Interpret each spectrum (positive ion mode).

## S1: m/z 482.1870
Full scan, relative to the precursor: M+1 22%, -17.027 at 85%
- 61.029 (8) C2H5O2+
- 69.034 (15) C4H5O+
- 73.962 (7)
- 81.034 (7) C5H5O+
- 85.029 (72) C4H5O2+
- 97.029 (21) C5H5O2+
- 109.029 (54) C6H5O2+
- 127.039 (23) C6H7O3+
- 141.055 (60) C7H9O3+
- 145.050 (36) C6H9O4+
- 163.060 (22) C6H11O5+
- 214.097 (100)
- 214.122 (8) C14H16NO+
- 275.756 (7)
- 300.955 (29)
- 422.804 (10)
Annotation?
Likely formula C19H28O13 ([M+NH4]+, ion C19H32NO13+). Elutes at 292 s. Energy setting: 40.

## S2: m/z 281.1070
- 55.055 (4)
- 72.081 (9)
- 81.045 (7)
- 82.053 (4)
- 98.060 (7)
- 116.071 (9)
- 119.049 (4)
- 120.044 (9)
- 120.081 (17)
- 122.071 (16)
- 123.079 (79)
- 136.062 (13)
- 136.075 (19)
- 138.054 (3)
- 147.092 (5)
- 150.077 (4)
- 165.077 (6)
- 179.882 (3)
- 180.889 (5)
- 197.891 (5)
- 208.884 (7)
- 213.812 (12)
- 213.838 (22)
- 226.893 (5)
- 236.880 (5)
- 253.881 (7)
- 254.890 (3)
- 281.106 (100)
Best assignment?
Candidate ion formulas, none certain: C12H17N4O2S+ 0.19. Fragments with one fitting formula: 147.092 C9H11N2+, 122.071 C6H8N3+, 120.081 C8H10N+, 116.071 C5H10NO2+, 98.060 C5H8NO+, 81.045 C4H5N2+, 72.081 C4H10N+. Commonly read as 120.081 (phenylalanine immonium), though other structures fit. The spectrum may be mixed. Elutes at 297 s. Energy setting: 40.

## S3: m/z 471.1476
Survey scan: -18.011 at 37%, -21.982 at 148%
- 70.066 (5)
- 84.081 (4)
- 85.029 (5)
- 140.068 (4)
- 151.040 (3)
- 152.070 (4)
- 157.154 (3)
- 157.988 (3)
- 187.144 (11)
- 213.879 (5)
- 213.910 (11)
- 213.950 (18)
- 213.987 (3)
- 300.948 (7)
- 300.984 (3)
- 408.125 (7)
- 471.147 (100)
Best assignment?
Fragments with one fitting formula: 85.029 C4H5O2+, 84.081 C5H10N+, 70.066 C4H8N+. Commonly read as 84.081 (lysine or pipecolate immonium), 70.066 (proline immonium), though other structures fit. Elutes at 297 s. Energy setting: 40.

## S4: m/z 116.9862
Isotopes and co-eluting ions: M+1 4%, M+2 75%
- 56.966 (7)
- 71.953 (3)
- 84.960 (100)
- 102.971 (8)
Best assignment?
Reads as inorganic or metal-containing ion. Elutes at 298 s. Energy setting: 40.

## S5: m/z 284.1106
- 132.044 (2)
- 151.061 (2)
- 153.055 (2)
- 181.049 (45) C9H9O4+
- 182.053 (1)
- 194.079 (2)
- 205.047 (3)
- 217.178 (4)
- 225.076 (100) C11H13O5+ (loss of H6NNaO)
- 226.079 (5)
- 242.057 (1)
- 257.103 (1)
- 284.111 (24) C11H19NNaO6+ precursor
What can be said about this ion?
Likely formula C11H19NO6 ([M+Na]+, ion C11H19NNaO6+). This ion alone may not settle the call. The spectrum may be mixed. Elutes at 298 s. Energy setting: 40.

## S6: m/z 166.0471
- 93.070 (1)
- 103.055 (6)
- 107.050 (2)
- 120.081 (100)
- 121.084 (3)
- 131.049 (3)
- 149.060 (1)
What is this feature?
No confident match or formula. The spectrum may be mixed. Elutes at 300 s. Energy setting: 40.

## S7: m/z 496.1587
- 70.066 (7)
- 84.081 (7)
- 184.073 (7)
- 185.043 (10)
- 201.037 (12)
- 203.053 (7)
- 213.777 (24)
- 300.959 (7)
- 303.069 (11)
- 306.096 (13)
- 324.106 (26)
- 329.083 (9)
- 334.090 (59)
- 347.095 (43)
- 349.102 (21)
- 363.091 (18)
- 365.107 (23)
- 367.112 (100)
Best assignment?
Fragments with one fitting formula: 84.081 C5H10N+, 70.066 C4H8N+. The spectrum may be mixed. Elutes at 301 s. Energy setting: 40.

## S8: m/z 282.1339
- 55.055 (32) C4H7+
- 57.071 (29) C4H9+
- 69.071 (45) C5H9+
- 70.066 (20) C4H8N+
- 71.086 (15) C5H11+
- 81.071 (20) C6H9+
- 83.086 (46) C6H11+
- 87.044 (14) C4H7O2+
- 93.070 (15) C7H9+
- 95.086 (20) C7H11+
- 97.102 (31) C7H13+
- 98.061 (55) C5H8NO+
- 100.076 (14) C5H10NO+
- 109.101 (15) C8H13+
- 111.117 (11) C8H15+
- 114.092 (13) C6H12NO+
- 116.071 (100) C5H10NO2+
- 120.045 (23) C7H6NO+
- 121.028 (17) C7H5O2+
- 121.101 (18) C9H13+
- 135.117 (13) C10H15+
- 136.062 (31) C4H10NO4+
- 136.075 (13) C8H10NO+
- 149.133 (11) C11H17+
- 247.242 (32)
- 253.881 (14)
- 265.254 (37)
- 282.134 (37) C14H20NO5+ precursor
Best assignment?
Ion formula probably C14H20NO5+. The spectrum may be mixed. Elutes at 302 s. Energy setting: 40.

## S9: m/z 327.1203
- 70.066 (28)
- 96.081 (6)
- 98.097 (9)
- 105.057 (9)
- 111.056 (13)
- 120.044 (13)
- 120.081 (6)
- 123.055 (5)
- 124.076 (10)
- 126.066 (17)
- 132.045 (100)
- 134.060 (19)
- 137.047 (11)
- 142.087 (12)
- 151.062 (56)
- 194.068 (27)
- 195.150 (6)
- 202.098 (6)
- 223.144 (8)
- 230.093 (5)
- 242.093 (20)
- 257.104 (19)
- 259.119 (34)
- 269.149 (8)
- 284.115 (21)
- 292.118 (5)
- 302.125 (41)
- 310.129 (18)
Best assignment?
Fragments with one fitting formula: 142.087 C7H12NO2+, 126.066 C5H8N3O+, 124.076 C7H10NO+, 120.081 C8H10N+, 111.056 C5H7N2O+, 98.097 C6H12N+, 96.081 C6H10N+, 70.066 C4H8N+. Commonly read as 70.066 (proline immonium), though other structures fit. The spectrum may be mixed. Elutes at 302 s. Energy setting: 40.

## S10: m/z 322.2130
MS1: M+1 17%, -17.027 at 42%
- 70.066 (10) C4H8N+
- 72.081 (9) C4H10N+
- 84.081 (5) C5H10N+
- 85.029 (4) C4H5O2+
- 86.097 (5) C5H12N+
- 111.044 (5) C6H7O2+
- 112.112 (6) C7H14N+
- 117.034 (8) C8H5O+
- 130.098 (21) C5H12N3O+
- 131.129 (7)
- 145.028 (46) C9H5O2+
- 149.060 (5) C9H9O2+
- 177.055 (100) C10H9O3+
- 178.058 (6)
- 208.884 (5)
- 218.869 (13)
- 240.124 (4)
- 248.128 (6) C14H18NO3+ (loss of C3H10N2)
- 258.134 (18)
- 264.081 (5)
- 276.144 (13)
- 276.874 (5)
- 286.129 (10)
- 294.050 (6)
- 304.140 (20)
- 305.189 (5)
- 308.901 (8)
- 322.213 (79) C17H28N3O3+ precursor
What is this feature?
Ion formula probably C17H28N3O3+. This spectrum alone may not be enough to confirm it. Elutes at 303 s. Energy setting: 40.
Structure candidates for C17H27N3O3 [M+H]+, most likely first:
COc1cc(C=CC(=O)NCCCCNCCCN)ccc1O, p=0.26
COc1cc(C=CC(=O)NCCCNCCCCN)ccc1O (in silico), p=0.04
not listed, p=0.70

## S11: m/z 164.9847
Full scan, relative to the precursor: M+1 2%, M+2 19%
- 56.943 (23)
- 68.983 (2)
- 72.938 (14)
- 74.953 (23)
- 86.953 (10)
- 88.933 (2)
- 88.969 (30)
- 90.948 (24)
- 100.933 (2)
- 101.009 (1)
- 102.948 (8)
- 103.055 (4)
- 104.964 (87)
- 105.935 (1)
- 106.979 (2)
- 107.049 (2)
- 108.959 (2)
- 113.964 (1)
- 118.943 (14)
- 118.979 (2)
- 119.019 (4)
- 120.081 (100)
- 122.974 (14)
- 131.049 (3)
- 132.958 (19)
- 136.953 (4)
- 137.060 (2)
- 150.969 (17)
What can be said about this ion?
Reads as inorganic or metal-containing ion. Elutes at 304 s. Energy setting: 40.

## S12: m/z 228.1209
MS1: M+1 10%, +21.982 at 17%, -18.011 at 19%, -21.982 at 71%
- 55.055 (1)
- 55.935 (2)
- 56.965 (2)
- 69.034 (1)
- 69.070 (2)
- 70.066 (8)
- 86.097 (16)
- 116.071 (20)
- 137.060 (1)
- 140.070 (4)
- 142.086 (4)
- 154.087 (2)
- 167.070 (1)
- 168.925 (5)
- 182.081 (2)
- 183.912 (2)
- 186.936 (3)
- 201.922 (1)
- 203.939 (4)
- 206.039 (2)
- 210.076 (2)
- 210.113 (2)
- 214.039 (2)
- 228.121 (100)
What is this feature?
Fragments with one fitting formula: 154.087 C8H12NO2+, 116.071 C5H10NO2+, 86.097 C5H12N+, 70.066 C4H8N+, 69.070 C5H9+, 55.055 C4H7+. Commonly read as 86.097 (leucine or isoleucine immonium), 70.066 (proline immonium), though other structures fit. Elutes at 304 s. Energy setting: 40.

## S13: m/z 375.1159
- 72.081 (2)
- 84.045 (2)
- 84.081 (7) C5H10N+
- 86.097 (2)
- 91.054 (4)
- 112.113 (10) C7H14N+
- 113.071 (4) C5H9N2O+
- 119.049 (19) C8H7O+
- 124.040 (2)
- 125.043 (2)
- 125.060 (2)
- 129.139 (3)
- 147.044 (100) C9H7O2+
- 155.118 (26) C8H15N2O+
- 198.076 (2)
- 199.080 (2)
- 204.102 (7) C12H14NO2+
- 212.176 (4)
- 216.950 (7)
- 229.203 (7)
- 246.079 (2)
- 300.975 (2)
- 301.156 (5)
- 313.114 (3)
- 357.106 (20) C16H18N2NaO6+ (loss of H2O)
- 358.110 (2)
- 358.211 (3)
- 375.118 (31) C16H20N2NaO7+ precursor
Annotation?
Ion formula probably C16H20N2NaO7+. The spectrum may be mixed. Elutes at 305 s. Energy setting: 40.

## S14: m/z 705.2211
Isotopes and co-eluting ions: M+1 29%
- 300.944 (7)
- 300.984 (5)
- 543.168 (5) C22H32NaO14+
- 705.221 (100) C28H42NaO19+ precursor
Identity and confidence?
Ion formula probably C28H42NaO19+. Elutes at 306 s. Energy setting: 40.

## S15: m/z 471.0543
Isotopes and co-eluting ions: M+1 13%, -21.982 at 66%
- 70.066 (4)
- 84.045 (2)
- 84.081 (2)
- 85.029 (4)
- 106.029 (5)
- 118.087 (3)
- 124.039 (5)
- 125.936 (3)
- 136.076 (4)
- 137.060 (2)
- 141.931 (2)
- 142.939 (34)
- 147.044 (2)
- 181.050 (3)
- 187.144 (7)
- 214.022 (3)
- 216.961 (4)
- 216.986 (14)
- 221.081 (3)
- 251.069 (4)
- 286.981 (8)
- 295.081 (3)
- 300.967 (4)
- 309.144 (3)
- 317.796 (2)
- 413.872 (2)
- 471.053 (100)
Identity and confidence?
Fragments with one fitting formula: 124.039 C6H6NO2+, 118.087 C5H12NO2+, 85.029 C4H5O2+, 84.081 C5H10N+, 84.045 C4H6NO+, 70.066 C4H8N+. Elutes at 307 s. Energy setting: 40.

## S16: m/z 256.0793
- 55.055 (3) C4H7+
- 57.071 (10) C4H9+
- 69.070 (3) C5H9+
- 70.066 (4) C4H8N+
- 74.060 (3) C3H8NO+
- 84.960 (7)
- 88.076 (15) C4H10NO+
- 89.060 (5) C4H9O2+
- 102.091 (8) C5H12NO+
- 110.060 (3) C6H8NO+
- 116.106 (2)
- 132.044 (4) C8H6NO+
- 133.086 (5) C6H13O3+
- 140.068 (8) C5H11NNaO2+
- 151.040 (3) C8H7O3+
- 157.011 (13) C4H6NaO5+ (loss of C5H9NO)
- 196.920 (4)
- 206.117 (2)
- 214.931 (3)
- 216.964 (3)
- 217.003 (5)
- 224.038 (3)
- 227.996 (3)
- 229.003 (2)
- 239.149 (10)
- 242.033 (5)
- 242.931 (3)
- 256.080 (100) C9H15NNaO6+ precursor
What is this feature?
Likely formula C9H15NO6 ([M+Na]+, ion C9H15NNaO6+). This ion alone may not settle the call. The spectrum may be mixed. Elutes at 309 s. Energy setting: 40.

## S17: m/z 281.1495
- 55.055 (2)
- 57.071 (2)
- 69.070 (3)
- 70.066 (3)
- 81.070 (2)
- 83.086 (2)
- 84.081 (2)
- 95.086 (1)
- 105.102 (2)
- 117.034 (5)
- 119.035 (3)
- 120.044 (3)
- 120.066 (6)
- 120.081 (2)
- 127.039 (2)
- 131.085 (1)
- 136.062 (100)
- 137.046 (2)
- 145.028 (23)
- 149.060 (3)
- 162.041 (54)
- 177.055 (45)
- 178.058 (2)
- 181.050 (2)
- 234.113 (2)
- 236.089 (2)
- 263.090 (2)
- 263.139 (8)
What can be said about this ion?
Likely formula C14H20N2O4 ([M+H]+, ion C14H21N2O4+). The spectrum may be mixed. Elutes at 309 s. Energy setting: 40.

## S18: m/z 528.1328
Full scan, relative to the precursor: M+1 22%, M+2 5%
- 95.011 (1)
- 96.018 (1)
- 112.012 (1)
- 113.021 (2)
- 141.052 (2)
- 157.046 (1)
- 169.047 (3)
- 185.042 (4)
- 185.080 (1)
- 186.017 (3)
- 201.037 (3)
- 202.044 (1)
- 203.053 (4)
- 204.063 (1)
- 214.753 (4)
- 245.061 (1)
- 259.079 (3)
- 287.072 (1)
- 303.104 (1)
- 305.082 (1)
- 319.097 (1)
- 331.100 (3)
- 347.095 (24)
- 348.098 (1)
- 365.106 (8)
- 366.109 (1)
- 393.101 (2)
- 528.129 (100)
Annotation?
Candidate ion formulas, none certain: C20H27NNaO14+ 0.40. Elutes at 309 s. Energy setting: 40.

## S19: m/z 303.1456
- 69.045 (3)
- 85.029 (2)
- 86.097 (4) C5H12N+
- 97.029 (2)
- 107.049 (2)
- 110.072 (8) C5H8N3+
- 111.044 (2)
- 117.034 (11) C8H5O+
- 126.090 (4)
- 127.098 (41) C5H11N4+
- 130.065 (2)
- 141.052 (18)
- 144.081 (2)
- 145.028 (47) C9H5O2+
- 146.032 (3)
- 149.060 (6) C9H9O2+
- 161.082 (2)
- 177.055 (70) C10H9O3+
- 178.059 (2)
- 185.043 (8)
- 203.053 (11)
- 227.083 (7) C13H11N2O2+ (loss of C2H8N2O)
- 243.113 (10) C14H15N2O2+ (loss of CH4N2O)
- 258.135 (4)
- 285.135 (19) C15H17N4O2+ (loss of H2O)
- 286.129 (4)
- 300.949 (3)
- 303.142 (100)
What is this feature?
Likely formula C15H18N4O3 ([M+H]+, ion C15H19N4O3+). The spectrum may be mixed. Elutes at 310 s. Energy setting: 40.

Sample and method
Species: Triticum aestivum
Instrument: Thermo Q Exactive HF-X Orbitrap
Run details: extract: 80% methanol; material: grain; strain: Zhengmai 7698; method: positive polarity, C18; sample source: wheat grains; chromatography: Reversed phase; Thermo Hypersil GOLD C18 (100 x 2.1mm, 1.9um)
Data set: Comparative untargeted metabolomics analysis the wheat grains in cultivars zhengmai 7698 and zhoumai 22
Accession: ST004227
